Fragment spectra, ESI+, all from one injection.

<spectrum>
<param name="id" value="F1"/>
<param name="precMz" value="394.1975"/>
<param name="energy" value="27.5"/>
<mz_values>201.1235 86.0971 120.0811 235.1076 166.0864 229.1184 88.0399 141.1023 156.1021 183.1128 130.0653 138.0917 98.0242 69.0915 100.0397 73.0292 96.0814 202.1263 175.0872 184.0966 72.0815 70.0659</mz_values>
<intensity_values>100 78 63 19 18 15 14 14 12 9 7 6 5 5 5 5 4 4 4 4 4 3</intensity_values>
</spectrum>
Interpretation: [M+H]+ of C19H27N3O6; a weak lead is Asp-Ile-Phe, CCC(C)C(NC(=O)C(N)CC(=O)O)C(=O)NC(Cc1ccccc1)C(=O)O or something close to it.
Ranked candidates for C19H27N3O6 [M+H]+: Asp-Ile-Phe, CCC(C)C(NC(=O)C(N)CC(=O)O)C(=O)NC(Cc1ccccc1)C(=O)O: 50% | Asp-Leu-Phe, CC(C)CC(NC(=O)C(N)CC(=O)O)C(=O)NC(Cc1ccccc1)C(=O)O: 7% | something else: 43%
Peak formulas, by exact mass: 235.1076 C12H15N2O3+ | 229.1184 C10H17N2O4+ | 201.1235 C9H17N2O3+ | 184.0966 C9H14NO3+ | 183.1128 C9H15N2O2+ | 175.0872 C10H11N2O+ | 166.0864 C9H12NO2+ | 156.1021 C8H14NO2+ | 141.1023 C7H13N2O+ | 138.0917 C8H12NO+ | 130.0653 C9H8N+ | 120.0811 C8H10N+ | 100.0397 C4H6NO2+ | 98.0242 C4H4NO2+ | 96.0814 C6H10N+ | 88.0399 C3H6NO2+ | 86.0971 C5H12N+ | 73.0292 C3H5O2+

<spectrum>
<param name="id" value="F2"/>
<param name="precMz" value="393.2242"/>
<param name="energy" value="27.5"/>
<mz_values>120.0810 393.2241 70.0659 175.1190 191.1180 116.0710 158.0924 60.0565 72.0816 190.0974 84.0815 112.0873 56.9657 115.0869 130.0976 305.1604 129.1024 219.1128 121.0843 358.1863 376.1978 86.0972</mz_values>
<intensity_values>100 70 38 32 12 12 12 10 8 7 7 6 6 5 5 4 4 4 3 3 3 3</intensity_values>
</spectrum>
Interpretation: [M+H]+ of C18H28N6O4; a weak lead is Ala-Phe-Arg, CC(N)C(=O)NC(Cc1ccccc1)C(=O)NC(CCCN=C(N)N)C(=O)O or something close to it.
Ranked candidates for C18H28N6O4 [M+H]+: Ala-Phe-Arg, CC(N)C(=O)NC(Cc1ccccc1)C(=O)NC(CCCN=C(N)N)C(=O)O: 35% | Phe-Ala-Arg, CC(NC(=O)C(N)Cc1ccccc1)C(=O)NC(CCCNC(=N)N)C(=O)O: 13% | something else: 52%
Peak formulas, by exact mass: 393.2241 C18H29N6O4+ precursor | 191.1180 C11H15N2O+ | 190.0974 C10H12N3O+ | 175.1190 C6H15N4O2+ | 158.0924 C6H12N3O2+ | 130.0976 C5H12N3O+ | 120.0810 C8H10N+ | 116.0710 C5H10NO2+ | 115.0869 C5H11N2O+ | 112.0873 C5H10N3+ | 84.0815 C5H10N+ | 72.0816 C4H10N+ | 70.0659 C4H8N+

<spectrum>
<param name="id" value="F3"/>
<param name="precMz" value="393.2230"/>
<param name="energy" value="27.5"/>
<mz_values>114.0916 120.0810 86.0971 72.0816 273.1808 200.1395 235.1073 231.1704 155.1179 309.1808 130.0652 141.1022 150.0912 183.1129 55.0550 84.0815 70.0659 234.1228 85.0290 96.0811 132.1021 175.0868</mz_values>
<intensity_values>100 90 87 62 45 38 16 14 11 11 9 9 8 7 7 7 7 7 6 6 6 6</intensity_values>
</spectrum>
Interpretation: Candidate ion formulas, none certain: C17H33N2O8+, score 0.35. Losses from the precursor: C6H10O5 to 231.1704. By mass alone: 155.1179 C8H15N2O+, 150.0912 C9H12NO+, 141.1022 C7H13N2O+, 132.1021 C6H14NO2+, 130.0652 C9H8N+, 120.0810 C8H10N+, 114.0916 C6H12NO+, 96.0811 C6H10N+, 86.0971 C5H12N+, 85.0290 C4H5O2+.

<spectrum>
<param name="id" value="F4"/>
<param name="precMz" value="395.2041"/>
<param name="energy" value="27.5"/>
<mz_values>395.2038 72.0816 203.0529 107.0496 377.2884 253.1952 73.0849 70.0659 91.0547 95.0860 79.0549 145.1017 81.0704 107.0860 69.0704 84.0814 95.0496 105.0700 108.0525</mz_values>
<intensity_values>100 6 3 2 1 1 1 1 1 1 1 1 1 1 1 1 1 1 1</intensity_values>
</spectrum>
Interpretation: By mass alone: 145.1017 C11H13+, 107.0860 C8H11+, 107.0496 C7H7O+, 105.0700 C8H9+, 95.0860 C7H11+, 95.0496 C6H7O+, 91.0547 C7H7+, 84.0814 C5H10N+, 81.0704 C6H9+, 69.0704 C5H9+.

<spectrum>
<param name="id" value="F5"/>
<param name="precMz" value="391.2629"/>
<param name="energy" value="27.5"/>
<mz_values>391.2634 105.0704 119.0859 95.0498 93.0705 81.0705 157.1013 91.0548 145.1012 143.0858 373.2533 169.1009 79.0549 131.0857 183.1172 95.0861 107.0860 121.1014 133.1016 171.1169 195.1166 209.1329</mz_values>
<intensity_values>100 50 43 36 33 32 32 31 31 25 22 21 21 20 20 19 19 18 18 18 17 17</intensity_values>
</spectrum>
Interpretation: Tentative composition C27H35O2+.
Peak formulas, by exact mass: 391.2634 C27H35O2+ precursor | 373.2533 C27H33O+ | 209.1329 C16H17+ | 195.1166 C15H15+ | 183.1172 C14H15+ | 171.1169 C13H15+ | 169.1009 C13H13+ | 157.1013 C12H13+ | 145.1012 C11H13+ | 143.0858 C11H11+ | 133.1016 C10H13+ | 131.0857 C10H11+ | 121.1014 C9H13+ | 119.0859 C9H11+ | 107.0860 C8H11+ | 105.0704 C8H9+ | 95.0861 C7H11+ | 95.0498 C6H7O+ | 93.0705 C7H9+ | 91.0548 C7H7+ | 81.0705 C6H9+ | 79.0549 C6H7+

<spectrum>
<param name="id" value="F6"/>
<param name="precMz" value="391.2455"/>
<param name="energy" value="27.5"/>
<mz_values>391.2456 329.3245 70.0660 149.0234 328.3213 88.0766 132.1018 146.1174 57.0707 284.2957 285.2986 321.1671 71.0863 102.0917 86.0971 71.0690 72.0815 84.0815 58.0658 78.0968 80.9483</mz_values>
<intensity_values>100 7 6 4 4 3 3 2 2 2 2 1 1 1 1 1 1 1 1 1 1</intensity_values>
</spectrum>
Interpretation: By mass alone: 146.1174 C7H16NO2+, 132.1018 C6H14NO2+, 102.0917 C5H12NO+, 86.0971 C5H12N+, 58.0658 C3H8N+.

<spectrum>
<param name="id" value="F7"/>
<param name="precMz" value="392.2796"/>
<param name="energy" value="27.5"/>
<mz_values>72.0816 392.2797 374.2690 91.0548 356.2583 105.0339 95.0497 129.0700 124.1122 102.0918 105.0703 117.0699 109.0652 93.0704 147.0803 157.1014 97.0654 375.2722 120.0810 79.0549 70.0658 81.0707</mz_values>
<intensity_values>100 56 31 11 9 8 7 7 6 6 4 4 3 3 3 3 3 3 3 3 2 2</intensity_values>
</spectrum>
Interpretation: Ion C23H38NO4+, likely [M+H]+ of C23H37NO4; structure open.
Peak formulas, by exact mass: 392.2797 C23H38NO4+ precursor | 374.2690 C23H36NO3+ | 356.2583 C23H34NO2+ | 129.0700 C10H9+ | 124.1122 C8H14N+ | 105.0339 C7H5O+ | 102.0918 C5H12NO+ | 95.0497 C6H7O+ | 91.0548 C7H7+ | 72.0816 C4H10N+

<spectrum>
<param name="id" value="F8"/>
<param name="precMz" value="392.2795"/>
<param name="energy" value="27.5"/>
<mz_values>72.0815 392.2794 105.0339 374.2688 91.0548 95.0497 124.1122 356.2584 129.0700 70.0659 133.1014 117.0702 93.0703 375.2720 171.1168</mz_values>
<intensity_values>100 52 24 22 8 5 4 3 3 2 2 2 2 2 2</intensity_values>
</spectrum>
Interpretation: Ion C23H38NO4+, likely [M+H]+ of C23H37NO4; structure open.
Peak formulas, by exact mass: 392.2794 C23H38NO4+ precursor | 374.2688 C23H36NO3+ | 124.1122 C8H14N+ | 105.0339 C7H5O+ | 95.0497 C6H7O+ | 91.0548 C7H7+ | 72.0815 C4H10N+

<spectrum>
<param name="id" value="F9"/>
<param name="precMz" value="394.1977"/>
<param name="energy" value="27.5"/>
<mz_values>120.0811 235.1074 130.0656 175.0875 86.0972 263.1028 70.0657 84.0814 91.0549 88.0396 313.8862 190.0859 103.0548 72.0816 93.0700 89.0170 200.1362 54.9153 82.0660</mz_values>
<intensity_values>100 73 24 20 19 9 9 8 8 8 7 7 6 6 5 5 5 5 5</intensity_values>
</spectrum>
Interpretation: Ion C19H28N3O6+, likely [M+H]+ of C19H27N3O6; structure open.
Ranked candidates for C19H27N3O6 [M+H]+: Asp-Phe-Leu, CC(C)CC(NC(=O)C(Cc1ccccc1)NC(=O)C(N)CC(=O)O)C(=O)O: 30% | Asp-Phe-Ile, CCC(C)C(NC(=O)C(Cc1ccccc1)NC(=O)C(N)CC(=O)O)C(=O)O: 18% | something else: 52%
Peak formulas, by exact mass: 263.1028 C13H15N2O4+ | 235.1074 C12H15N2O3+ | 190.0859 C11H12NO2+ | 175.0875 C10H11N2O+ | 130.0656 C9H8N+ | 120.0811 C8H10N+ | 103.0548 C8H7+ | 93.0700 C7H9+ | 91.0549 C7H7+ | 88.0396 C3H6NO2+ | 86.0972 C5H12N+ | 84.0814 C5H10N+ | 82.0660 C5H8N+ | 72.0816 C4H10N+ | 70.0657 C4H8N+

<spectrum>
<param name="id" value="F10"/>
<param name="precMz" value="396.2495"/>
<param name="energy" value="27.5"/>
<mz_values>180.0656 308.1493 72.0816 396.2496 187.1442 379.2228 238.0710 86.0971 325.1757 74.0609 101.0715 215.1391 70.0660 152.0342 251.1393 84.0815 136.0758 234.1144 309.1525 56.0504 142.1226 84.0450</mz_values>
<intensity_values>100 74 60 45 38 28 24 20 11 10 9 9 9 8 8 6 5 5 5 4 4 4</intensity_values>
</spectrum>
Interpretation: Ion C20H34N3O5+, likely [M+H]+ of C20H33N3O5; structure open.
Peak formulas, by exact mass: 396.2496 C20H34N3O5+ precursor | 379.2228 C20H31N2O5+ | 325.1757 C16H25N2O5+ | 308.1493 C16H22NO5+ | 251.1393 C13H19N2O3+ | 238.0710 C11H12NO5+ | 215.1391 C10H19N2O3+ | 187.1442 C9H19N2O2+ | 180.0656 C9H10NO3+ | 152.0342 C7H6NO3+ | 136.0758 C8H10NO+ | 101.0715 C4H9N2O+ | 86.0971 C5H12N+ | 84.0815 C5H10N+ | 74.0609 C3H8NO+ | 72.0816 C4H10N+ | 70.0660 C4H8N+ | 56.0504 C3H6N+

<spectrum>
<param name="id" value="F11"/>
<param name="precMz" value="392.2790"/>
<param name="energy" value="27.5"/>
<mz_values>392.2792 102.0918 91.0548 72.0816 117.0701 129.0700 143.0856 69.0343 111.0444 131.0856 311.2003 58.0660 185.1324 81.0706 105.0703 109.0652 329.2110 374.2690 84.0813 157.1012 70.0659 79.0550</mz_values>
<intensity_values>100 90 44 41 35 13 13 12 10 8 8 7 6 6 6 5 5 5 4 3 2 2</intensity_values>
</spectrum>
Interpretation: Tentative composition C23H38NO4+.
Peak formulas, by exact mass: 392.2792 C23H38NO4+ precursor | 374.2690 C23H36NO3+ | 329.2110 C21H29O3+ | 311.2003 C21H27O2+ | 185.1324 C14H17+ | 143.0856 C11H11+ | 131.0856 C10H11+ | 129.0700 C10H9+ | 117.0701 C9H9+ | 111.0444 C6H7O2+ | 109.0652 C7H9O+ | 105.0703 C8H9+ | 102.0918 C5H12NO+ | 91.0548 C7H7+ | 84.0813 C5H10N+ | 81.0706 C6H9+ | 72.0816 C4H10N+ | 69.0343 C4H5O+ | 58.0660 C3H8N+

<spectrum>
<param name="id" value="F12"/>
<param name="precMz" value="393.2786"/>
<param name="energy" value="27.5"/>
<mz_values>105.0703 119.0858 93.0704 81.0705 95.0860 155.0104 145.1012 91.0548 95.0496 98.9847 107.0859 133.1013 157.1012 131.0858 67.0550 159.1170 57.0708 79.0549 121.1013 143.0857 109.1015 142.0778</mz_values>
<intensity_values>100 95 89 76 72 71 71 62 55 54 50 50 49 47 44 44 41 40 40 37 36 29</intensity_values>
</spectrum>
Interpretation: Ion C27H37O2+, likely [M+H]+ of C27H36O2; structure open.
Ranked candidates for C27H36O2 [M+H]+: 3-hydroxy-10'-apo-alpha-carotenal, CC(C=CC=O)=CC=CC=C(C)C=CC=C(C)C=CC1C(C)=CC(O)CC1(C)C: 37% | something else: 63%
Peak formulas, by exact mass: 159.1170 C12H15+ | 157.1012 C12H13+ | 145.1012 C11H13+ | 143.0857 C11H11+ | 142.0778 C11H10+• | 133.1013 C10H13+ | 131.0858 C10H11+ | 121.1013 C9H13+ | 119.0858 C9H11+ | 109.1015 C8H13+ | 107.0859 C8H11+ | 105.0703 C8H9+ | 95.0860 C7H11+ | 95.0496 C6H7O+ | 93.0704 C7H9+ | 91.0548 C7H7+ | 81.0705 C6H9+ | 79.0549 C6H7+ | 67.0550 C5H7+ | 57.0708 C4H9+

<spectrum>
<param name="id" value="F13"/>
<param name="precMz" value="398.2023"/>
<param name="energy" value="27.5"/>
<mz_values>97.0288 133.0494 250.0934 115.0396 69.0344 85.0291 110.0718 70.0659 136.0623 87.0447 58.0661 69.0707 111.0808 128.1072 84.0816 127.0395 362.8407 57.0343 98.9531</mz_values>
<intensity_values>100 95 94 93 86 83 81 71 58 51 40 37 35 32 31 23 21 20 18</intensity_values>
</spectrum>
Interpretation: Tentative composition C16H32NO10+.
Peak formulas, by exact mass: 250.0934 C9H16NO7+ | 133.0494 C5H9O4+ | 127.0395 C6H7O3+ | 115.0396 C5H7O3+ | 111.0808 C7H11O+ | 97.0288 C5H5O2+ | 87.0447 C4H7O2+ | 85.0291 C4H5O2+ | 69.0707 C5H9+ | 69.0344 C4H5O+ | 57.0343 C3H5O+

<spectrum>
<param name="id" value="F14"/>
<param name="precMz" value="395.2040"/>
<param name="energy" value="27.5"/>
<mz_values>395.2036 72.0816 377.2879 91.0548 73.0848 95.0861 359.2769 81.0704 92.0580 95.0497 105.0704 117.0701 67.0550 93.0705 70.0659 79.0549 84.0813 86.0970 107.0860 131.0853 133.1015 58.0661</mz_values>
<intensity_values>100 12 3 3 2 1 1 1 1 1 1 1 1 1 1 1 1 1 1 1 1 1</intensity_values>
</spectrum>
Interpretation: By mass alone: 117.0701 C9H9+, 105.0704 C8H9+, 95.0861 C7H11+, 95.0497 C6H7O+, 93.0705 C7H9+, 91.0548 C7H7+, 81.0704 C6H9+.

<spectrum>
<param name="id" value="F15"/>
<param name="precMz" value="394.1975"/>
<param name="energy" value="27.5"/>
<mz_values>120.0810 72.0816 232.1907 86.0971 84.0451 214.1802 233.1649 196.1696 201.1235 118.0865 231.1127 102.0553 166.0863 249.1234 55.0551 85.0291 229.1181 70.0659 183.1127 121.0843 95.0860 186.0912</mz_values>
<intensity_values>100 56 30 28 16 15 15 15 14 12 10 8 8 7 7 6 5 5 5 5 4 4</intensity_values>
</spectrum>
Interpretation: Likely Glu-Val-Phe, CC(C)C(NC(=O)C(N)CCC(=O)O)C(=O)NC(Cc1ccccc1)C(=O)O or a close isomer (C19H27N3O6, [M+H]+).
Ranked candidates for C19H27N3O6 [M+H]+: Glu-Phe-Val, CC(C)C(NC(=O)C(Cc1ccccc1)NC(=O)C(N)CCC(=O)O)C(=O)O: 11% | Glu-Val-Phe, CC(C)C(NC(=O)C(N)CCC(=O)O)C(=O)NC(Cc1ccccc1)C(=O)O: 5% | something else: 84%
Peak formulas, by exact mass: 249.1234 C13H17N2O3+ | 233.1649 C14H21N2O+ | 231.1127 C13H15N2O2+ | 229.1181 C10H17N2O4+ | 214.1802 C12H24NO2+ | 201.1235 C9H17N2O3+ | 196.1696 C12H22NO+ | 186.0912 C12H12NO+ | 183.1127 C9H15N2O2+ | 166.0863 C9H12NO2+ | 120.0810 C8H10N+ | 118.0865 C5H12NO2+ | 102.0553 C4H8NO2+ | 95.0860 C7H11+ | 86.0971 C5H12N+ | 85.0291 C4H5O2+ | 84.0451 C4H6NO+ | 72.0816 C4H10N+ | 70.0659 C4H8N+ | 55.0551 C4H7+

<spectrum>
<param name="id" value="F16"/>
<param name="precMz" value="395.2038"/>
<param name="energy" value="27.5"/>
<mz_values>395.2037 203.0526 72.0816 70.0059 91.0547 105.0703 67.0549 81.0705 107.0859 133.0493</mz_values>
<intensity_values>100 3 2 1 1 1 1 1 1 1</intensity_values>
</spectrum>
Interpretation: Tentative composition C19H32NaO7+.
Ranked candidates for C19H32O7 [M+Na]+: CC(=O)C=CC1C(C)CC(OC2OC(CO)C(O)C(O)C2O)CC1(C)C: 20% | CC(=O)CCC1=C(C)CCC(OC2OC(CO)C(O)C(O)C2O)C1(C)C: 3% | something else: 77%
Peak formulas, by exact mass: 395.2037 C19H32NaO7+ precursor | 203.0526 C6H12NaO6+ | 133.0493 C5H9O4+ | 107.0859 C8H11+ | 105.0703 C8H9+ | 91.0547 C7H7+ | 81.0705 C6H9+ | 67.0549 C5H7+

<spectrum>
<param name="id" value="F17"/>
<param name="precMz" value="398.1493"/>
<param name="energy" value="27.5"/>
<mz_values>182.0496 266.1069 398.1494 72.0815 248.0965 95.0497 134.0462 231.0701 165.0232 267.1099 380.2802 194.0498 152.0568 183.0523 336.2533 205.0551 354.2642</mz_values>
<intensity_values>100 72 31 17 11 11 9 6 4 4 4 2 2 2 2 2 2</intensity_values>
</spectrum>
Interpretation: Tentatively 2-Methylthioribosyl-trans-zeatin, CSc1nc(NCC=C(C)CO)c2ncn(C3OC(CO)C(O)C3O)c2n1 (C16H23N5O5S, [M+H]+).
Ranked candidates for C16H23N5O5S [M+H]+: 2-Methylthioribosyl-trans-zeatin, CSc1nc(NCC=C(C)CO)c2ncn(C3OC(CO)C(O)C3O)c2n1: 67% | something else: 33%
Peak formulas, by exact mass: 398.1494 C16H24N5O5S+ precursor | 165.0232 C6H5N4S+ | 134.0462 C5H4N5+ | 95.0497 C6H7O+ | 72.0815 C4H10N+

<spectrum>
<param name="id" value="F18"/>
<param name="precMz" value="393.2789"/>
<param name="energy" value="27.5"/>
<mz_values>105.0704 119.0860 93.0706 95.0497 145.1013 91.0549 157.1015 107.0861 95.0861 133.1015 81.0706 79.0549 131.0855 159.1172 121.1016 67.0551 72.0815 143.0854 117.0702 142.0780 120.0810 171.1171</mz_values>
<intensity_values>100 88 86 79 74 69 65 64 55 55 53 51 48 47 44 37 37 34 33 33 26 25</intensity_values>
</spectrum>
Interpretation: By mass alone: 171.1171 C13H15+, 159.1172 C12H15+, 157.1015 C12H13+, 145.1013 C11H13+, 143.0854 C11H11+, 133.1015 C10H13+, 131.0855 C10H11+, 121.1016 C9H13+, 120.0810 C8H10N+, 119.0860 C9H11+, 117.0702 C9H9+, 107.0861 C8H11+, 105.0704 C8H9+, 95.0861 C7H11+, 95.0497 C6H7O+, 93.0706 C7H9+, 91.0549 C7H7+, 79.0549 C6H7+.

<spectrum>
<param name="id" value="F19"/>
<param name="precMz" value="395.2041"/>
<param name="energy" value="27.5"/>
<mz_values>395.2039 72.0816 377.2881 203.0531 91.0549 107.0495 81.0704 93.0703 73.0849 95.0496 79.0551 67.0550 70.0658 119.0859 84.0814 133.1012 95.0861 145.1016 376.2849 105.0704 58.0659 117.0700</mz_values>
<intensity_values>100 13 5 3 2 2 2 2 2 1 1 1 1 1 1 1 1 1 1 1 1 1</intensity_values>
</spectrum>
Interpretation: By mass alone: 145.1016 C11H13+, 133.1012 C10H13+, 119.0859 C9H11+, 117.0700 C9H9+, 107.0495 C7H7O+, 105.0704 C8H9+, 95.0861 C7H11+, 95.0496 C6H7O+, 93.0703 C7H9+, 91.0549 C7H7+, 84.0814 C5H10N+, 81.0704 C6H9+, 70.0658 C4H8N+.

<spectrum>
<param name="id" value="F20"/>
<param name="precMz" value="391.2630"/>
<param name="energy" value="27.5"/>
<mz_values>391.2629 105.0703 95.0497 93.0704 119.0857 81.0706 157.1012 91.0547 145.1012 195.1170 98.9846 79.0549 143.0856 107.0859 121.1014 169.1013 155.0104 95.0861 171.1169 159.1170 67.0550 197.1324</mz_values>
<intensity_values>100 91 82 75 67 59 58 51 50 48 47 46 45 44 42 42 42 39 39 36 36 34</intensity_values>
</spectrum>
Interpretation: Tentative composition C27H35O2+.
Peak formulas, by exact mass: 391.2629 C27H35O2+ precursor | 197.1324 C15H17+ | 195.1170 C15H15+ | 171.1169 C13H15+ | 169.1013 C13H13+ | 159.1170 C12H15+ | 157.1012 C12H13+ | 145.1012 C11H13+ | 143.0856 C11H11+ | 121.1014 C9H13+ | 119.0857 C9H11+ | 107.0859 C8H11+ | 105.0703 C8H9+ | 95.0861 C7H11+ | 95.0497 C6H7O+ | 93.0704 C7H9+ | 91.0547 C7H7+ | 81.0706 C6H9+ | 79.0549 C6H7+ | 67.0550 C5H7+

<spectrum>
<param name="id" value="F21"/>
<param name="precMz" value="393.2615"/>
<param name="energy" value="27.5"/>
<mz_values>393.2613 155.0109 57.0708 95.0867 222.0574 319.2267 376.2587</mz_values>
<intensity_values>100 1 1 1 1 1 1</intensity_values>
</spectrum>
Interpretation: Tentative composition C21H38NaO5+.
Peak formulas, by exact mass: 393.2613 C21H38NaO5+ precursor | 319.2267 C20H31O3+ | 95.0867 C7H11+ | 57.0708 C4H9+

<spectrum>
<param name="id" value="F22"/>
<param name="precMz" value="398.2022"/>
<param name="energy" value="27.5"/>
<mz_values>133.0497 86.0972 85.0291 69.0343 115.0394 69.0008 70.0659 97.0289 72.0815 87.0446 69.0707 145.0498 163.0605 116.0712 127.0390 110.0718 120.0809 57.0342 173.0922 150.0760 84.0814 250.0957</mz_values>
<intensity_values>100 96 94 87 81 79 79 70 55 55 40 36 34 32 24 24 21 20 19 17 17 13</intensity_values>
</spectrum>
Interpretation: By mass alone: 173.0922 C7H13N2O3+, 163.0605 C6H11O5+, 145.0498 C6H9O4+, 133.0497 C5H9O4+, 127.0390 C6H7O3+, 120.0809 C8H10N+, 116.0712 C5H10NO2+, 115.0394 C5H7O3+, 110.0718 C5H8N3+, 97.0289 C5H5O2+, 87.0446 C4H7O2+, 85.0291 C4H5O2+, 84.0814 C5H10N+.
